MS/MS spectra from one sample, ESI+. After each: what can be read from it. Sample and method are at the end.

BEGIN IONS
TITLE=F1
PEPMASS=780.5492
86.097 28
124.999 27
146.958 28
146.982 407 C2H5NaO4P+
164.991 37
184.073 999
465.237 38
575.496 42
577.513 95
578.522 37
595.463 28
597.488 174 C39H65O4+ loss of C3H15NNaO4P
598.487 71
599.499 196
600.511 41
721.475 113 C39H71NaO8P+ loss of C3H9N
722.485 27
723.490 75 C39H73NaO8P+ loss of C3H7N
724.498 49
725.496 27
777.471 28
780.549 140 precursor
END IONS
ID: Tentative composition C42H80NNaO8P+. Observed at 6.0 min.

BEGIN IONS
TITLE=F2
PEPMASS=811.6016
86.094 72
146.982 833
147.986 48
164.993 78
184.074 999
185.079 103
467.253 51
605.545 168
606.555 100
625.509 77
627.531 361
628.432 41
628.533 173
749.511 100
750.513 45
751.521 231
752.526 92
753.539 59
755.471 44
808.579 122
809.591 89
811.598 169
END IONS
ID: The ion is C46H85NO8P+. What was isolated is the M+1 isotope of that ion. Observed at 6.0 min.

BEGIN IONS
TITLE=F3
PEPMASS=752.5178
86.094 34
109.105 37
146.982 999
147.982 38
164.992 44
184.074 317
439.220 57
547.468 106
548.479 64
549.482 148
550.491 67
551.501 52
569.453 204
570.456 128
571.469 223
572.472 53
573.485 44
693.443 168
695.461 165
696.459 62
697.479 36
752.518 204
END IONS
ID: Tentative composition C42H75NO8P+. This scan alone may not settle the call. Observed at 6.0 min.

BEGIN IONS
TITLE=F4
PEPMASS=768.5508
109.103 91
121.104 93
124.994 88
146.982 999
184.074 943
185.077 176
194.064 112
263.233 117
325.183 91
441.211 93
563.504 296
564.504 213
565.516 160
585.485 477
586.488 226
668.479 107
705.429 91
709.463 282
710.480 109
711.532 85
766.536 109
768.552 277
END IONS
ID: Tentative composition C43H79NO8P+. Observed at 6.1 min.

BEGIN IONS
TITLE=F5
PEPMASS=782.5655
86.096 32
125.001 30
146.982 355 C2H5NaO4P+
164.993 50
184.074 999
185.075 31
575.505 44
577.518 63
578.521 35
597.483 73
598.486 38
599.498 114 C37H68NaO4+ loss of C5H14NO4P
600.498 47
721.474 57
722.480 32
723.489 115 C39H73NaO8P+ loss of C3H9N
780.553 88
782.564 86 precursor
END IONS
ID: Tentative composition C42H82NNaO8P+. Observed at 6.1 min.

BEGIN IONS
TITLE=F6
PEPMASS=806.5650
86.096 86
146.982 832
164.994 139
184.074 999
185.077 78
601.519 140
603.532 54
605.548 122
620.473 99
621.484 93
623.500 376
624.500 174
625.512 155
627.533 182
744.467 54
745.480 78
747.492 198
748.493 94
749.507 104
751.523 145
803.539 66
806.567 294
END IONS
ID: The ion is C46H81NO8P+. Observed at 6.2 min.

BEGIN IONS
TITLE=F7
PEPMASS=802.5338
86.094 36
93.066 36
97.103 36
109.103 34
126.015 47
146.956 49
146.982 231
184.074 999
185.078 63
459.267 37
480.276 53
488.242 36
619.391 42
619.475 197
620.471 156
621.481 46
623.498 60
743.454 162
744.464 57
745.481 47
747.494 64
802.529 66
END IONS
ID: The ion is C44H78NNaO8P+. Observed at 6.3 min.

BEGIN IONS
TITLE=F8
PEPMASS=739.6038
104.107 46
119.083 54
136.118 45
146.972 58
149.134 50
159.087 43
159.119 77
175.128 43
184.075 280
185.079 44
209.132 44 C16H17+
229.203 48
235.155 45
235.211 44
303.258 52
313.267 44
337.252 86 C24H33O+
355.271 57
381.297 999 C21H42NaO4+
382.298 255
383.314 45
482.277 44
END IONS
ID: The ion is C42H84NaO8+. This scan alone may not settle the call. Observed at 6.3 min.

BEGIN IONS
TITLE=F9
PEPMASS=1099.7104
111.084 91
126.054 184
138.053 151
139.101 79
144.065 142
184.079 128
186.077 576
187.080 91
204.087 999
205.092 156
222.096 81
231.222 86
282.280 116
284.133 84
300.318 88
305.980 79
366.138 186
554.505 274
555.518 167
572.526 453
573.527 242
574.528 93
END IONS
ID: Tentative composition C54H103N2O20+. Observed at 6.4 min.

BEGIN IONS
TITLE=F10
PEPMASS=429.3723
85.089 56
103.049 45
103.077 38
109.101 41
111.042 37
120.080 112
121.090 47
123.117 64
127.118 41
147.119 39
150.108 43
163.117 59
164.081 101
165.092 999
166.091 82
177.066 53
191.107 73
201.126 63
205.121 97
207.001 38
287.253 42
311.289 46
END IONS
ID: Low-mass fragments fit 123.117 C9H15+, 120.080 C8H10N+. Observed at 6.6 min.

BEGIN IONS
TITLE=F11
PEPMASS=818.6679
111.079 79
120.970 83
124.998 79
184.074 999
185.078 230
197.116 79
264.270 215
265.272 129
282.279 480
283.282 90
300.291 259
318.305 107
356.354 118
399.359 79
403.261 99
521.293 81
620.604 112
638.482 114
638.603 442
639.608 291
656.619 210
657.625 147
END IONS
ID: Mass differences fit C6H12O6 to 638.603. Observed at 6.6 min.

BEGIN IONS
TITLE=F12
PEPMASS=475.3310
174.094 21
176.108 28
202.127 25
212.140 21
214.123 22
215.132 34
216.135 58
228.138 71 C15H18NO+
230.156 26
242.154 102 C16H20NO+
243.163 36
258.185 999 C17H24NO+
259.188 252
260.195 24
275.152 92 C19H19N2+
END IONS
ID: Tentative composition C31H43N2O2+. This scan alone may not settle the call. Observed at 6.7 min.

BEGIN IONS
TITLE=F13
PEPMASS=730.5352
95.088 71
117.094 69
125.001 176 C2H6O4P+
144.106 61
146.984 98 C4H4O4P+
148.003 63
164.922 73
168.105 75
170.165 63
184.075 999 C12H10NO+
185.076 205
239.236 67 C16H31O+
239.257 69
252.170 79
419.240 63
504.571 77
514.993 69
564.851 63
624.381 65
632.373 105
715.429 73
730.528 82 precursor
END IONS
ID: Probably PC 32:2, C40H76NO8P, as [M+H]+. Observed at 6.9 min.

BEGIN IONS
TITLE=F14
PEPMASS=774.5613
86.095 75
89.062 75
121.102 69 C9H13+
146.085 78
146.985 118 C4H4O4P+
180.144 69
184.030 113
184.074 999 C5H15NO4P+
184.138 73
185.083 158 C12H11NO+•
189.078 69
210.127 87 C15H16N+
233.179 75
244.164 71
344.298 69
461.365 78
473.294 69
540.870 93
595.470 89
689.426 84
771.516 82
774.571 75 precursor
END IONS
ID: Probably PC 34:2;O, C42H80NO9P, as [M+H]+. Observed at 6.9 min.

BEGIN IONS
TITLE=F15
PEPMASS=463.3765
99.045 86 C5H7O2+
105.067 84
107.085 115 C8H11+
123.082 91
123.118 81
125.060 281 C7H9O2+
127.076 410 C7H11O2+
133.099 81
139.076 999 C8H11O2+
149.059 144 C9H9O2+
151.076 142
163.075 86 C10H11O2+
177.090 309 C11H13O2+
189.125 112
235.175 83
347.323 238
373.308 120 C25H41O2+ loss of C4H10O2
399.365 91
417.366 365
418.371 91
445.365 106 C29H49O3+ loss of H2O
463.378 115 precursor
END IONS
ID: Tentative composition C29H51O4+. Observed at 7.0 min.
Structure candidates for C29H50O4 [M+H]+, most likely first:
- Alpha-Tocospiro A, CC(=O)C1(O)C(C)=C(C)C(=O)C12CCC(C)(CCCC(C)CCCC(C)CCCC(C)C)O2 (0.35)
- not listed (0.65)

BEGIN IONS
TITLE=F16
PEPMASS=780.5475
87.103 53
117.089 120
126.020 54
146.960 64
146.981 142 C2H5NaO4P+
163.151 71
166.090 51
175.128 74
184.074 999 C12H10NO+
207.181 47
233.178 62
249.187 50
447.296 53
461.040 51
467.251 49 C23H41NaO6P+
573.474 51
575.505 76
577.528 56
597.487 64
599.504 72 C39H67O4+ loss of C3H13NNaO4P
722.484 51
780.553 71 precursor
END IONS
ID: Tentative composition C42H80NNaO8P+. This scan alone may not settle the call. Observed at 7.0 min.

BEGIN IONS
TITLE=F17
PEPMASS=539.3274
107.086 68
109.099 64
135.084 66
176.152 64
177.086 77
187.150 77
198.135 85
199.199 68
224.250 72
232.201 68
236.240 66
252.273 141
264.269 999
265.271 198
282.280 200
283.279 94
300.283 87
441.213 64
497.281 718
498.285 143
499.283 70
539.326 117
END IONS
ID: Tentative composition C31H49NaO4P+. Another ion of the same compound would help confirm this. Much of the strong signal is not assigned to this ion. Observed at 7.3 min.

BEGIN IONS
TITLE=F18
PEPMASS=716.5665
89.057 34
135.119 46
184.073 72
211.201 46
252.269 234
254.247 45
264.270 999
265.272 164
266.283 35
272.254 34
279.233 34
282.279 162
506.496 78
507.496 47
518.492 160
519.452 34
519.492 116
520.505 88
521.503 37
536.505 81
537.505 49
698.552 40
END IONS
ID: The ion is C40H78NO9+. This scan alone may not settle the call. Observed at 7.3 min.

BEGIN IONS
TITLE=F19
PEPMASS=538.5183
137.133 35
149.133 35
160.124 34
182.122 35
184.207 34
186.113 38
236.239 55
252.269 188 C17H34N+
253.271 85
256.266 49
264.126 36
264.269 999 C18H34N+
265.272 272
266.280 36
282.281 281
283.283 135
284.296 41
411.251 32
520.503 32
521.506 48
524.531 39
536.635 41
END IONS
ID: A weak lead: Cer 34:1;O2, C34H67NO3, [M+H]+. This scan alone may not settle the call. Observed at 7.4 min.

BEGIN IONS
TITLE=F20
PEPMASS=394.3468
98.015 44
134.095 325 C9H12N+
134.130 50
135.098 49
148.087 36
195.120 37
234.150 37
260.060 30
322.251 60 C23H32N+ loss of C5H12
323.260 43 C23H33N+•
394.347 999 precursor
END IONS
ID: C28H44N+; most likely C28H43N as [M+H]+. No structure assigned. Likely class: Benzene and substituted derivatives. This scan alone may not settle the call. Observed at 7.4 min.
Structure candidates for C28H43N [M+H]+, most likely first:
- DODPA, CC(C)(C)CC(C)(C)c1ccc(Nc2ccc(C(C)(C)CC(C)(C)C)cc2)cc1 (0.30)
- CCCCCC(C)(C)c1ccc(Nc2ccc(C(C)(C)CCCCC)cc2)cc1 (0.11)
- CCC(C)(C)C(C)(C)c1ccc(Nc2ccc(C(C)(C)C(C)(C)CC)cc2)cc1 (0.04)
- not listed (0.55)

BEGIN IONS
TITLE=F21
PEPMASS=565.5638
155.111 86
191.182 69
195.136 61 C12H19O2+
240.284 63
250.254 67
252.272 165
253.272 90
264.269 999 C18H34N+
265.273 297
281.296 78 C18H37N2+
282.280 706 C18H36NO+
283.286 124
284.270 61
292.299 126 C20H38N+
300.289 126 C18H38NO2+
309.327 88 C20H41N2+
310.264 88
310.311 278 C20H40NO+
311.314 186
327.343 122
516.508 75
563.386 67
END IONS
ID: Tentatively N-[2-(hexadecanoylamino)ethyl]octadecanamide, CCCCCCCCCCCCCCCCCC(=O)NCCNC(=O)CCCCCCCCCCCCCCC or a related isomer (C36H72N2O2, [M+H]+). Observed at 7.4 min.
Structure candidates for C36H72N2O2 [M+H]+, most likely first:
- N-[2-(hexadecanoylamino)ethyl]octadecanamide, CCCCCCCCCCCCCCCCCC(=O)NCCNC(=O)CCCCCCCCCCCCCCC (0.62)
- not listed (0.38)

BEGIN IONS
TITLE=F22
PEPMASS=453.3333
113.097 51
187.037 999 C9H8NaO3+
188.039 180
189.044 43
205.018 45
205.050 87
228.069 33
395.388 38
453.330 282 precursor
END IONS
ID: Tentative composition C28H46NaO3+. Another ion of the same compound would help confirm this. Observed at 7.4 min.

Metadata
Organism: Mus musculus
Mass spectrometer: impact
Genotype: ApoE knockout
Material: feces
Dataset: ApoE-Knockout Mice Hypoxia Antibiotics
MassIVE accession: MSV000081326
